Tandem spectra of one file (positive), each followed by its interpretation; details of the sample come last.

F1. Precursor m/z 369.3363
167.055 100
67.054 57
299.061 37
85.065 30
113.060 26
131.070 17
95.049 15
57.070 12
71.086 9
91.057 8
Reads as siloxane background ion. Confidence 0.95. RT = 21.0 min

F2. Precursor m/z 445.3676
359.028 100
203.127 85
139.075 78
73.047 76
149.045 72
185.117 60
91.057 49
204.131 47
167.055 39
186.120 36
By mass alone: 149.045 C5H9O5+. No confident formula. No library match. RT = 21.2 min

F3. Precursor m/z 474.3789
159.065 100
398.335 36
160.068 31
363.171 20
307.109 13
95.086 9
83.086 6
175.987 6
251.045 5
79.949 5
The ion is C26H52NO6+. This scan alone may not settle the call. Much of the strong signal is not assigned to this ion. RT = 21.4 min

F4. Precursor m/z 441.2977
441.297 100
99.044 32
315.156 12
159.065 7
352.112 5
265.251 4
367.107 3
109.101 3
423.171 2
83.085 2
Tentative composition C26H42NaO4+. This ion alone may not settle the call. Confidence 0.70. RT = 21.1 min

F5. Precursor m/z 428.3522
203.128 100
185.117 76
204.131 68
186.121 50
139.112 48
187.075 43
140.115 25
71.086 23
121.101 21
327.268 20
By mass alone: 139.112 C9H15O+, 121.101 C9H13+, 71.086 C5H11+. No confident formula. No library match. RT = 21.3 min

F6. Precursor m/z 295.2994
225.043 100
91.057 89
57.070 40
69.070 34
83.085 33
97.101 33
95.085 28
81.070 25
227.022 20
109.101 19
C20H39O+; most likely C20H38O as [M+H]+. No structure assigned. Confidence 0.73. RT = 21.2 min

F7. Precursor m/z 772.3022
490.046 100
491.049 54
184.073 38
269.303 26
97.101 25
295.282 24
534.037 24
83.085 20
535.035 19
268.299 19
By mass alone: 97.101 C7H13+, 83.085 C6H11+. No confident formula. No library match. RT = 21.2 min

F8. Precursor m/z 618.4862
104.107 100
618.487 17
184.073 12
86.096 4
Fragments: 184.073 C5H15NO4P+, 104.107 C5H14NO+, 86.096 C5H12N+. The ion is C34H69NO6P+. Likely class: Glycerophospholipids. Confidence 0.91. RT = 21.3 min

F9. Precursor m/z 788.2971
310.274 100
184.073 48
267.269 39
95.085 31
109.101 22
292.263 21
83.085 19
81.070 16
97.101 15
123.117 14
By mass alone: 123.117 C9H15+, 109.101 C8H13+, 97.101 C7H13+, 95.085 C7H11+, 83.085 C6H11+, 81.070 C6H9+. No confident formula. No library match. RT = 21.4 min

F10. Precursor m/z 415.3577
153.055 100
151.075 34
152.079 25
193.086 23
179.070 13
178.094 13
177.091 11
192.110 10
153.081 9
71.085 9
Tentative composition C28H47O2+. This scan alone may not settle the call. Much of the strong signal is not assigned to this ion. RT = 20.9 min

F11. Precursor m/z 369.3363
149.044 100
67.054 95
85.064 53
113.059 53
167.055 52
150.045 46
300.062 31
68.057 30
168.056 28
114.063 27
Main product ions: 113.059 C6H9O2+, 85.064 C5H9O+, 67.054 C5H7+. Tentative composition C23H45O3+. Much of the strong signal is not assigned to this ion. RT = 21.0 min

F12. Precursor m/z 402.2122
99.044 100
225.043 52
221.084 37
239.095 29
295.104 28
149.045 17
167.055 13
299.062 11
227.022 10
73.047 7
Reads as siloxane background ion. Confidence 0.95. RT = 21.3 min

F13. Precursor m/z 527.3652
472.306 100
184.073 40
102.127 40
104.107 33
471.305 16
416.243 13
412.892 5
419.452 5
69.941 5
By mass alone: 104.107 C5H14NO+, 102.127 C6H16N+. No confident formula. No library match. RT = 20.9 min

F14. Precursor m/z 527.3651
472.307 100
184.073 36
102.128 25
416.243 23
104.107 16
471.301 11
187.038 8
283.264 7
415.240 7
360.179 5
Losses from the precursor: C4H8 to 471.301. By mass alone: 104.107 C5H14NO+, 102.128 C6H16N+. No confident formula. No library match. RT = 21.3 min

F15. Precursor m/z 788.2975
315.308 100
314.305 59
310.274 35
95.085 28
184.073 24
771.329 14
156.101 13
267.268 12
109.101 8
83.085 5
By mass alone: 156.101 C8H14NO2+, 109.101 C8H13+, 95.085 C7H11+. No confident formula. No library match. RT = 21.1 min

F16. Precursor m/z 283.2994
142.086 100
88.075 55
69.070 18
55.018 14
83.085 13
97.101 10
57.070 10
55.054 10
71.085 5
By mass alone: 97.101 C7H13+, 83.085 C6H11+, 69.070 C5H9+, 57.070 C4H9+, 55.054 C4H7+, 55.018 C3H3O+. No confident formula. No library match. RT = 21.2 min

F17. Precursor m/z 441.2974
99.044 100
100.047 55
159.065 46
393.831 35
Likely Maxacalcitol, C=C1C(=CC=C2CCCC3(C)C2CCC3C(C)OCCC(C)(C)O)CC(O)CC1O (C26H42O4, [M+Na]+). Confidence 0.71. RT = 21.1 min.
Structure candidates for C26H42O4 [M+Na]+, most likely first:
- Maxacalcitol, C=C1C(=CC=C2CCCC3(C)C2CCC3C(C)OCCC(C)(C)O)CC(O)CC1O (0.71)
- something else (0.29)

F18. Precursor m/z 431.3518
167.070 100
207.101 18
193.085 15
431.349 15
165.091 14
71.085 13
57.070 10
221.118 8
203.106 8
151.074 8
Fragments: 207.101 C12H15O3+, 193.085 C11H13O3+, 167.070 C9H11O3+, 165.091 C10H13O2+. C28H47O3+; most likely C28H46O3 as [M+H]+. No structure assigned. Confidence 0.73. RT = 21.4 min.
Structure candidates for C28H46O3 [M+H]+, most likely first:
- CC(=CCC1=C(O)C(C)=C(C)C(=O)C1=O)CCCC(C)CCCC(C)CCCC(C)C (0.25)
- CC1=C(C)C2=C(CCC(C)(CCCC(C)CCCC(C)CCCC(C)C)O2)C(=O)C1=O (0.19)
- 2-hexadecyl-2,7,8-trimethyl-3,4-dihydrochromene-5,6-dione, CCCCCCCCCCCCCCCCC1(C)CCC2=C(O1)C(C)=C(C)C(=O)C2=O (0.03)
- something else (0.53)

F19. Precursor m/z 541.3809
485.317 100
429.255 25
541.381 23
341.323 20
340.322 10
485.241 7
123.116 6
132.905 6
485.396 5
Losses from the precursor: C4H8 to 485.317. Tentative composition C34H54O3P+. Confidence 0.52. RT = 21.4 min

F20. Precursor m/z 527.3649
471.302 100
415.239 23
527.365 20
Losses from the precursor: C4H8 to 471.302. C33H52O3P+; most likely C33H51O3P as [M+H]+. No structure assigned. Likely class: Benzene and substituted derivatives. Confidence 0.82. RT = 21.1 min.
Structure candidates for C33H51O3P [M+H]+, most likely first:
- CC(C)(C)OP1Oc2c(cc(C(C)(C)C)cc2C(C)(C)C)Cc2cc(C(C)(C)C)cc(C(C)(C)C)c2O1 (0.12)
- CCCCOP1Oc2c(cc(C(C)(C)C)cc2C(C)(C)C)Cc2cc(C(C)(C)C)cc(C(C)(C)C)c2O1 (in silico) (0.10)
- CC(C)COP1Oc2c(cc(C(C)(C)C)cc2C(C)(C)C)Cc2cc(C(C)(C)C)cc(C(C)(C)C)c2O1 (0.07)
- CCC(C)OP1Oc2c(cc(C(C)(C)C)cc2C(C)(C)C)Cc2cc(C(C)(C)C)cc(C(C)(C)C)c2O1 (0.04)
- something else (0.67)

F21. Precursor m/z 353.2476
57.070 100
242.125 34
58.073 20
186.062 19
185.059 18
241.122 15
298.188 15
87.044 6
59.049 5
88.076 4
C24H33O2+; most likely C24H32O2 as [M+H]+. No structure assigned. This scan alone may not settle the call. Confidence 0.88. RT = 21.4 min.
Structure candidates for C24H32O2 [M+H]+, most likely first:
- CC(C)(C)C1=CC(=C2C=C(C(C)(C)C)C(=O)C(C(C)(C)C)=C2)C=CC1=O (0.31)
- something else (0.69)

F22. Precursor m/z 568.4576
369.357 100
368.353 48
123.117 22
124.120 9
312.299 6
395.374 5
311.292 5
Tentative composition C33H62NO6+. This scan alone may not settle the call. RT = 20.9 min

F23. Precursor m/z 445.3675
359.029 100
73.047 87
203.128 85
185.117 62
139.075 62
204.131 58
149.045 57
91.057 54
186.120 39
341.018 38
By mass alone: 139.075 C8H11O2+. No confident formula. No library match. RT = 21.5 min

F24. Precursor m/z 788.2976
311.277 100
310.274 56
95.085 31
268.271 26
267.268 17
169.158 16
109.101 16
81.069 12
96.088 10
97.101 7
By mass alone: 169.158 C11H21O+, 109.101 C8H13+, 97.101 C7H13+, 95.085 C7H11+, 81.069 C6H9+. No confident formula. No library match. RT = 20.9 min

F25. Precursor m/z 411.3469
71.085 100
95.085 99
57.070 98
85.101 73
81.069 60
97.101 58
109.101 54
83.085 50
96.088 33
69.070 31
Tentative composition C25H47O4+. RT = 21.3 min

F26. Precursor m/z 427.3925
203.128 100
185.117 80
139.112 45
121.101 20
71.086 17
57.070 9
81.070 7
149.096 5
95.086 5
By mass alone: 139.112 C9H15O+, 121.101 C9H13+, 81.070 C6H9+, 71.086 C5H11+, 57.070 C4H9+. No confident formula. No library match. RT = 21.2 min

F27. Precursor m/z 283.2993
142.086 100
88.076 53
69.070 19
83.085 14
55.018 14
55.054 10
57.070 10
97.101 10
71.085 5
By mass alone: 97.101 C7H13+, 83.085 C6H11+, 71.085 C5H11+, 69.070 C5H9+, 57.070 C4H9+, 55.054 C4H7+, 55.018 C3H3O+. No confident formula. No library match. RT = 21.4 min

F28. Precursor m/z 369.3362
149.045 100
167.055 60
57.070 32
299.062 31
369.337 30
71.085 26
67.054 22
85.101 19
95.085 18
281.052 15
By mass alone: 95.085 C7H11+, 85.101 C6H13+, 71.085 C5H11+, 67.054 C5H7+, 57.070 C4H9+. No confident formula. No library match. RT = 21.4 min

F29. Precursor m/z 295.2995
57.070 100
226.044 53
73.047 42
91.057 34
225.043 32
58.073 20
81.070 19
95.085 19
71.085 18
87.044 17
Tentative composition C20H39O+. This scan alone may not settle the call. Confidence 0.73. RT = 21.4 min

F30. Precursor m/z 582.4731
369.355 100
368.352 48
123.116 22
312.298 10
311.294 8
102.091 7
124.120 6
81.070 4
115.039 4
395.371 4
The ion is C34H64NO6+. This scan alone may not settle the call. RT = 21.4 min

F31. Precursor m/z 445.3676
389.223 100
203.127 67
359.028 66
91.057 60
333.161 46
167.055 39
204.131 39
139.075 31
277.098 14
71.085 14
Tentative composition C29H49O3+. This scan alone may not settle the call. Much of the strong signal is not assigned to this ion. RT = 20.9 min

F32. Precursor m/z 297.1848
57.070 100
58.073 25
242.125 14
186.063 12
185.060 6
By mass alone: 57.070 C4H9+. Formula candidates: C20H25O2+ 0.85. The first would be C20H24O2 as [M+H]+. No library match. RT = 21.4 min

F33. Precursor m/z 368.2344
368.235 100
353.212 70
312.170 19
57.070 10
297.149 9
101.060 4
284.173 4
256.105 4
Reads as siloxane background ion. This scan alone may not settle the call. Confidence 0.93. RT = 21.1 min

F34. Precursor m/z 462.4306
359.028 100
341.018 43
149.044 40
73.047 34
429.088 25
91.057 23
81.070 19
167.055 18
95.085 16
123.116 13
Reads as siloxane background ion. Confidence 0.95. RT = 21.0 min

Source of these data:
Organism or sample type: Homo sapiens
MS platform: Orbitrap Eclipse
Material: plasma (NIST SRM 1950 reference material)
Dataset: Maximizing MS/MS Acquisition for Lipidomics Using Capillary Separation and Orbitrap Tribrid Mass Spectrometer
